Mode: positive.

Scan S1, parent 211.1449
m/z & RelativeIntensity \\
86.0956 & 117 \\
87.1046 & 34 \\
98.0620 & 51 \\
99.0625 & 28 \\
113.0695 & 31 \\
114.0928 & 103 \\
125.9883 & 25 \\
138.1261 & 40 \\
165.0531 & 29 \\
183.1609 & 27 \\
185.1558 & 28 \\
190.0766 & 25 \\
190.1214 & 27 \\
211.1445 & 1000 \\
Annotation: Ion C11H19N2O2+, likely [M+H]+ of C11H18N2O2; structure open. RT = 5.2 min

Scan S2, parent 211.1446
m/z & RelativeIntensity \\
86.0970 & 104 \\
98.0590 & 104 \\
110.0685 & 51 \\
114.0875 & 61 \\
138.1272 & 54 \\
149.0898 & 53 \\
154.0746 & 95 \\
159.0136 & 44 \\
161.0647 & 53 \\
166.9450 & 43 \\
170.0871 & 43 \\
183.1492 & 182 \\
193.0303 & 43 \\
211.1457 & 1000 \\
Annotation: Losses from the precursor: CO to 183.1492. By mass alone: 138.1272 C9H16N+, 86.0970 C5H12N+. Possible markers: 86.0970 (leucine or isoleucine immonium). Candidate ion formulas, none certain: C11H19N2O2+ (score 0.26, explains 35%). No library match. RT = 5.2 min

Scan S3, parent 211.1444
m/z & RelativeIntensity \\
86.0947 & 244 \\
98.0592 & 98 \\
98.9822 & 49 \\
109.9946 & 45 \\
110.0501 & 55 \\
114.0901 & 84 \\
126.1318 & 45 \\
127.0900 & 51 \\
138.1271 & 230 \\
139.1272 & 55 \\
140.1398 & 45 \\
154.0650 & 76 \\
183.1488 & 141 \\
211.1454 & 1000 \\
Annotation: Losses from the precursor: CO to 183.1488. Ion formula C11H19N2O2+; adduct and structure open. RT = 5.2 min

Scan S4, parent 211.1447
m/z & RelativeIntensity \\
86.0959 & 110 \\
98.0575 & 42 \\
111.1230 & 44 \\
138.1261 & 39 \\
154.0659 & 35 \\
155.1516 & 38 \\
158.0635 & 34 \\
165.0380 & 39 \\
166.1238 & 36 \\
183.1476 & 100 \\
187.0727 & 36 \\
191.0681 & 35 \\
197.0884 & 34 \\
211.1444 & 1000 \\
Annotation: Losses from the precursor: CH3NO to 166.1238. Best ion formula, uncertain: C11H19N2O2+. RT = 5.3 min

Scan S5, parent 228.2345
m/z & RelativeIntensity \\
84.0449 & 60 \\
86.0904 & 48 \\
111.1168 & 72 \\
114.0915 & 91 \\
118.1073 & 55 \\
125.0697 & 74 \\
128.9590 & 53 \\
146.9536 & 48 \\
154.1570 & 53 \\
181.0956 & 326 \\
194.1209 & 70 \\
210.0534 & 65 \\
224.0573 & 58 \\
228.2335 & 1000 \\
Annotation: No formula scored well. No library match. RT = 5.3 min

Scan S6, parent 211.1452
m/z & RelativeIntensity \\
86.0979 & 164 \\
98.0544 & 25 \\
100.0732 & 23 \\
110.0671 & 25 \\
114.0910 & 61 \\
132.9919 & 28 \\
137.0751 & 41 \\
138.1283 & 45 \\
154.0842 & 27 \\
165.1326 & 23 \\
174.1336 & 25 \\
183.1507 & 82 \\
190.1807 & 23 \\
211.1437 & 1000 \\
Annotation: Losses from the precursor: CO to 183.1507. Ion C11H19N2O2+, likely [M+H]+ of C11H18N2O2; structure open. RT = 5.3 min

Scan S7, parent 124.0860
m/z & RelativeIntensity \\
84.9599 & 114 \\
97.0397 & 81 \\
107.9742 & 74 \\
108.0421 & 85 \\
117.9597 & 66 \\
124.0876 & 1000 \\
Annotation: Ion formula C6H10N3+; adduct and structure open. A better scan would help confirm this. RT = 5.3 min

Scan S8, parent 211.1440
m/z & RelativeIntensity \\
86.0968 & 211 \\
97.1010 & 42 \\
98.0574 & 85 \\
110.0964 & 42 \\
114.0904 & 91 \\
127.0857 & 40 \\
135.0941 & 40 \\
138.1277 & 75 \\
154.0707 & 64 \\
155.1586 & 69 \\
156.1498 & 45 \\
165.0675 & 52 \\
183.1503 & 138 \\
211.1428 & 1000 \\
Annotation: [M+H]+ of C11H18N2O2; probably Cyclo(proline-leucine), CC(C)CC1NC(=O)C2CCCN2C1=O or a near isomer. RT = 5.3 min

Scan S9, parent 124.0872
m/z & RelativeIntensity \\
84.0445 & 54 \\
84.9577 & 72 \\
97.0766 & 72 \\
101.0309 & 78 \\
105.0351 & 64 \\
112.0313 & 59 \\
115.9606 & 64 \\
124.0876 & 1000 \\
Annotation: Losses from the precursor: HCN to 97.0766. Ion formula C6H10N3+; adduct and structure open. A better scan would help confirm this. RT = 5.3 min

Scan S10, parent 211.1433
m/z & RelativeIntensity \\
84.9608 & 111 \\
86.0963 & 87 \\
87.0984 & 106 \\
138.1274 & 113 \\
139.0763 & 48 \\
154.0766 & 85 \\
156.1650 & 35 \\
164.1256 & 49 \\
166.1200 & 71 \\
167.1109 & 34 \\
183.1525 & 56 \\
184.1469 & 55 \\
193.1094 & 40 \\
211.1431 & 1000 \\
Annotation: Ion C11H19N2O2+, likely [M+H]+ of C11H18N2O2; structure open. RT = 5.3 min

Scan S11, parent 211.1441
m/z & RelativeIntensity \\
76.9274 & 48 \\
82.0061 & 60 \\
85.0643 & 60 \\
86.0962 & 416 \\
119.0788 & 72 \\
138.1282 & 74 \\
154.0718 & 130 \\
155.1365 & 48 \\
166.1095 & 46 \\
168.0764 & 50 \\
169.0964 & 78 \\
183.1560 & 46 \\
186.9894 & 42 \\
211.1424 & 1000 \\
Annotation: Losses from the precursor: C3H6 to 169.0964. Ion C11H19N2O2+, likely [M+H]+ of C11H18N2O2; structure open. RT = 5.3 min

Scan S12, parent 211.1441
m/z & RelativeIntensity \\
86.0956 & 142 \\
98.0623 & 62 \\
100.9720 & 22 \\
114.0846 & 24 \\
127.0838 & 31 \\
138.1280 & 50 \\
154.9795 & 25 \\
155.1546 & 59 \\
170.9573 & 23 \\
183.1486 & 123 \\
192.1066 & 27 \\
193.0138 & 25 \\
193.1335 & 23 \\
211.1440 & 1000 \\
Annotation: Losses from the precursor: H2O to 193.1335, CO to 183.1486. Ion C11H19N2O2+, likely [M+H]+ of C11H18N2O2; structure open. RT = 5.4 min.
Candidates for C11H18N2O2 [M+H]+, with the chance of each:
12% Cyclo(proline-leucine), CC(C)CC1NC(=O)C2CCCN2C1=O
11% CCCCC1NC(=O)C2CCCN2C1=O
77% not listed

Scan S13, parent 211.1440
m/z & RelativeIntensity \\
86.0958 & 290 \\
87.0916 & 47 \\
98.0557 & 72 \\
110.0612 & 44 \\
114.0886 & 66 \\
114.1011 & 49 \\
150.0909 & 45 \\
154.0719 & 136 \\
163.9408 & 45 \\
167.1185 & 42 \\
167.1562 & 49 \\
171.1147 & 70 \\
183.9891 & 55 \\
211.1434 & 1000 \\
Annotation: Ion C11H19N2O2+, likely [M+H]+ of C11H18N2O2; structure open. RT = 5.4 min

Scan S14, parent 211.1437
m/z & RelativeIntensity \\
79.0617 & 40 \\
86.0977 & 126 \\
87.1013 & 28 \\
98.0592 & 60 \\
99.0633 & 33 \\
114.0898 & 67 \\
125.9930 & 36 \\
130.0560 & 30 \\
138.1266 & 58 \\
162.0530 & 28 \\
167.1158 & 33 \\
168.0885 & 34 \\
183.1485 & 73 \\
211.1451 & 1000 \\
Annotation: Losses from the precursor: CO to 183.1485. Ion formula C11H19N2O2+; adduct and structure open. RT = 5.4 min

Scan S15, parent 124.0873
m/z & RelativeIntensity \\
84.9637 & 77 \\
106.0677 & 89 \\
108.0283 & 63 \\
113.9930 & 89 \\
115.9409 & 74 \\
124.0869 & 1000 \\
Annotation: Best ion formula, uncertain: C6H10N3+. RT = 5.4 min

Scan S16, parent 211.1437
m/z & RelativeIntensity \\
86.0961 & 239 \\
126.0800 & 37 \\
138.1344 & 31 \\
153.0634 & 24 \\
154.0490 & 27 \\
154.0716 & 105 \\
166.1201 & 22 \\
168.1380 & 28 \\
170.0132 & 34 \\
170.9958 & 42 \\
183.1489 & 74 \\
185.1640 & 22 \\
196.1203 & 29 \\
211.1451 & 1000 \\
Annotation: Losses from the precursor: CO to 183.1489, HNCO to 168.1380. Ion C11H19N2O2+, likely [M+H]+ of C11H18N2O2; structure open. Likely class: Carboxylic acids and derivatives. RT = 5.4 min.
Candidates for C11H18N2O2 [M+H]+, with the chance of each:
27% Cyclo(proline-leucine), CC(C)CC1NC(=O)C2CCCN2C1=O
73% not listed

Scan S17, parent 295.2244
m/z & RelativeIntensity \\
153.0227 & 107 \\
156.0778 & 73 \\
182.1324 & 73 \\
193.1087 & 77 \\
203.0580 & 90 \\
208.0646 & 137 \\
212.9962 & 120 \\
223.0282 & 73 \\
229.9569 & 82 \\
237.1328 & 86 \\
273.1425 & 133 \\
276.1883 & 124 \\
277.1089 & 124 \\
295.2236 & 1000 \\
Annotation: Ion formula C16H32NaO3+; adduct and structure open. Another ion of the same compound would help confirm this. RT = 5.4 min

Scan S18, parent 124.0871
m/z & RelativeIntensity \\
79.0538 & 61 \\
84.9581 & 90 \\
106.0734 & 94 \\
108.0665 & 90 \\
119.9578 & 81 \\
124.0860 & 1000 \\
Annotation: Best ion formula, uncertain: C6H10N3+. RT = 5.4 min

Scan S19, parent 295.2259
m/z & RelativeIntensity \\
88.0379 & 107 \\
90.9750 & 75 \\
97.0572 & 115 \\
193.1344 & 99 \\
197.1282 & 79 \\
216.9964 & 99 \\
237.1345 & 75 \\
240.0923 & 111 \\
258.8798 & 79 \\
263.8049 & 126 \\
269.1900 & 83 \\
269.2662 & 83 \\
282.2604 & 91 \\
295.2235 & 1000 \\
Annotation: Best ion formula, uncertain: C16H32NaO3+. Another ion of the same compound would help confirm this. RT = 5.5 min

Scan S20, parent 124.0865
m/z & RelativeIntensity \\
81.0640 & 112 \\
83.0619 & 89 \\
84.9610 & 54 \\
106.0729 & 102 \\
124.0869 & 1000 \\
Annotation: Ion formula C6H10N3+; adduct and structure open. A better scan would help confirm this. RT = 5.5 min

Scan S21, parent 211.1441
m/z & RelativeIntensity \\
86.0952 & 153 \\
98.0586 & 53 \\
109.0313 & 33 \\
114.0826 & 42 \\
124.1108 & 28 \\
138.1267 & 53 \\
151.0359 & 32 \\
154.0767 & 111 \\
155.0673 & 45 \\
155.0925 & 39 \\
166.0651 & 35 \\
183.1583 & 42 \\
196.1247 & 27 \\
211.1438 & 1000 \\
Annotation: Ion C11H19N2O2+, likely [M+H]+ of C11H18N2O2; structure open. RT = 5.5 min

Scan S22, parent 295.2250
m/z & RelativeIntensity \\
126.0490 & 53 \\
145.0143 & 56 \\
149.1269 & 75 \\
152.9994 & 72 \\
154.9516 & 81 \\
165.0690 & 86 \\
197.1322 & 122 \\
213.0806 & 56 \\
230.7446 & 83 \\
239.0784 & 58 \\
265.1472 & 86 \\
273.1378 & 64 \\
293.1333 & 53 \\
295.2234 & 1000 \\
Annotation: Ion formula C16H32NaO3+; adduct and structure open. Another ion of the same compound would help confirm this. RT = 5.5 min

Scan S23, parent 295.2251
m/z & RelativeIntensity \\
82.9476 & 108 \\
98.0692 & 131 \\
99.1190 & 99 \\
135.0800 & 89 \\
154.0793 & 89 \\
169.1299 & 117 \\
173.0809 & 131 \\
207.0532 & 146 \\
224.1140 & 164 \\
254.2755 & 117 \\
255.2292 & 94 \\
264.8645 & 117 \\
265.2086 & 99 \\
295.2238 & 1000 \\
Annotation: Ion formula C16H32NaO3+; adduct and structure open. Another ion of the same compound would help confirm this. RT = 5.6 min

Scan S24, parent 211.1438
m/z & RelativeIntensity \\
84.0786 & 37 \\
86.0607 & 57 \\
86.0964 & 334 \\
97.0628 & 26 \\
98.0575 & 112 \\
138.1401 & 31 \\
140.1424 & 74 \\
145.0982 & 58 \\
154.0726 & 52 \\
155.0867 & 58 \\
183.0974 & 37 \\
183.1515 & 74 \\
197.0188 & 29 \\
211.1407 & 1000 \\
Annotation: By mass alone: 140.1424 C9H18N+, 86.0964 C5H12N+, 86.0607 C4H8NO+. Possible markers: 86.0964 (leucine or isoleucine immonium). No formula scored well. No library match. RT = 5.6 min

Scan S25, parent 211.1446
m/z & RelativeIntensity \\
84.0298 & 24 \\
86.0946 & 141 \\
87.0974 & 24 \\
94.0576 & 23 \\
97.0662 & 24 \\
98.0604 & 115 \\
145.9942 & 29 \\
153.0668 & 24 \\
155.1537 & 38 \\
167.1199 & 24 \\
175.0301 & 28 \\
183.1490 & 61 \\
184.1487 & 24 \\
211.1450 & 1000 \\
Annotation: Losses from the precursor: CO to 183.1490. Ion C11H19N2O2+, likely [M+H]+ of C11H18N2O2; structure open. RT = 5.6 min

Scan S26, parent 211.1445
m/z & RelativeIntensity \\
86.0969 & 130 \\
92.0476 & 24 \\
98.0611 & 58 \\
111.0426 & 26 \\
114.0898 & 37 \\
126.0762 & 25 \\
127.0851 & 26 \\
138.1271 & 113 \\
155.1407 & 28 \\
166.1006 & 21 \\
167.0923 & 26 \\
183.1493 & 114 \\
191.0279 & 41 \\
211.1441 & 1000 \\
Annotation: Losses from the precursor: CO to 183.1493. Tentatively Cyclo(proline-leucine), CC(C)CC1NC(=O)C2CCCN2C1=O or a related isomer (C11H18N2O2, [M+H]+). RT = 5.6 min.
Candidates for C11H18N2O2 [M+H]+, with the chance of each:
43% Cyclo(proline-leucine), CC(C)CC1NC(=O)C2CCCN2C1=O
13% CCCCC1NC(=O)C2CCCN2C1=O
44% not listed

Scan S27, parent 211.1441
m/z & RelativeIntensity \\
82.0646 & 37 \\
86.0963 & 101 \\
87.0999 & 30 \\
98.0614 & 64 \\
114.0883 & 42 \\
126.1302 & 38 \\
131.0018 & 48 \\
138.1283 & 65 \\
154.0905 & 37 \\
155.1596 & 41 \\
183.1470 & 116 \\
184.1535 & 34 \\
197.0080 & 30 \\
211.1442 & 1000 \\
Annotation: Ion C11H19N2O2+, likely [M+H]+ of C11H18N2O2; structure open. RT = 5.7 min

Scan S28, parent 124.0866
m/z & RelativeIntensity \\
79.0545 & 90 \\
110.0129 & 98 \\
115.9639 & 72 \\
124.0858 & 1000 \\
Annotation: Ion C6H10N3+, likely [M+H]+ of C6H9N3; structure open. RT = 5.7 min

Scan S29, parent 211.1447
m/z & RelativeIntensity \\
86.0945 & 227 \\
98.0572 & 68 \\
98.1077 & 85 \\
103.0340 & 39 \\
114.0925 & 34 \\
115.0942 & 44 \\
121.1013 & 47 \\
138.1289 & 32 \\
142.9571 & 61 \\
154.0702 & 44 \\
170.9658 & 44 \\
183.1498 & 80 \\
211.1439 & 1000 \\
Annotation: Losses from the precursor: CO to 183.1498. Ion formula C11H19N2O2+; adduct and structure open. RT = 5.7 min

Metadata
Organism listed for the study: Homo sapiens
Acquired on: maXis
Sample: medium: tryptic soy broth; extract: SPE, 100% methanol elution; method: C18 reverse phase, positive ESI, maXis Impact HD; material: culture supernatant; setting: anaerobic; strain: Bacteroides fragilis CL07T12C05
Data set: HMP cultures full set
Accession: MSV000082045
